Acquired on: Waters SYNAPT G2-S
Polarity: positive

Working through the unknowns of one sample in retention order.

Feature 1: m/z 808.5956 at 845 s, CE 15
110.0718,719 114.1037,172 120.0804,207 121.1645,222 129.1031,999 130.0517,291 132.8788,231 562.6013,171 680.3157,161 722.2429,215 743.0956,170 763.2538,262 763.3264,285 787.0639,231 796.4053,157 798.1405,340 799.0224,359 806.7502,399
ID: Reads as multiply charged ion. This ion alone may not settle the call. The spectrum may be mixed.

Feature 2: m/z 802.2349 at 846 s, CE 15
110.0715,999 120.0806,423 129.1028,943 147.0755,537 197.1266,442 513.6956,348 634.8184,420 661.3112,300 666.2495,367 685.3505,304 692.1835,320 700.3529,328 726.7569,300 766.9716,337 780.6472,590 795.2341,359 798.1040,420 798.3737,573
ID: Low-mass fragments fit 129.1028 C6H13N2O+, 120.0806 C8H10N+, 110.0715 C5H8N3+. The spectrum may be mixed.

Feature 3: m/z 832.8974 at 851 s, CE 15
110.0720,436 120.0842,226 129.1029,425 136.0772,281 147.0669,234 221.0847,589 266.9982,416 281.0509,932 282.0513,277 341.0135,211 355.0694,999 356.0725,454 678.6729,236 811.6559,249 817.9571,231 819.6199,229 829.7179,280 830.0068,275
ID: Low-mass fragments fit 147.0669 C7H7N4+, 129.1029 C6H13N2O+. The spectrum may be mixed.

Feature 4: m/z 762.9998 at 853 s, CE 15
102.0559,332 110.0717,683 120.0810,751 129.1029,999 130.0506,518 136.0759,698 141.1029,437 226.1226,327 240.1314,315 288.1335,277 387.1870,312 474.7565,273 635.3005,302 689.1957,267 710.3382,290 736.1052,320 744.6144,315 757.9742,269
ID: Low-mass fragments fit 141.1029 C7H13N2O+, 136.0759 C8H10NO+, 130.0506 C5H8NO3+, 129.1029 C6H13N2O+, 120.0810 C8H10N+, 102.0559 C4H8NO2+. The spectrum may be mixed.

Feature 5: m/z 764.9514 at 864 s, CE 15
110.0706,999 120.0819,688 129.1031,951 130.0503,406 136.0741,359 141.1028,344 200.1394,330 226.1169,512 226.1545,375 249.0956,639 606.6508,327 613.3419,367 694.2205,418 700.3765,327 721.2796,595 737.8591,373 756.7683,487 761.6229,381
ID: Low-mass fragments fit 141.1028 C7H13N2O+, 130.0503 C5H8NO3+, 129.1031 C6H13N2O+, 120.0819 C8H10N+. The spectrum may be mixed.

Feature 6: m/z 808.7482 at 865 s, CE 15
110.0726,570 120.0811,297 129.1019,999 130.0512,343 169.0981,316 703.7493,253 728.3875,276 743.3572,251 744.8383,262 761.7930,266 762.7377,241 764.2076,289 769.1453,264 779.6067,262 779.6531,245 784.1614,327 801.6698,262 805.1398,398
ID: Low-mass fragments fit 120.0811 C8H10N+. The spectrum may be mixed.

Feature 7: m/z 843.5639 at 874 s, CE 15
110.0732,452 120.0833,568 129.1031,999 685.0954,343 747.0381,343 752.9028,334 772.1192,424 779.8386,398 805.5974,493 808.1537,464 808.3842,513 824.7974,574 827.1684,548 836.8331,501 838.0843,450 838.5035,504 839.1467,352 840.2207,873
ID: Ion formula probably C46H81N2NaO8P+. This ion alone may not settle the call. Some main peaks are unassigned, so the spectrum may be mixed. The spectrum may be mixed.

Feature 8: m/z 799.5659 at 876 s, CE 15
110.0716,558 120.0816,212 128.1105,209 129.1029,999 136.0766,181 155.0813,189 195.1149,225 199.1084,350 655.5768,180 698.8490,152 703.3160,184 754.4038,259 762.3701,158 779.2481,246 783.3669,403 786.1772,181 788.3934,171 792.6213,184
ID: Low-mass fragments fit 136.0766 C8H10NO+, 129.1029 C6H13N2O+, 120.0816 C8H10N+, 110.0716 C5H8N3+. The spectrum may be mixed.
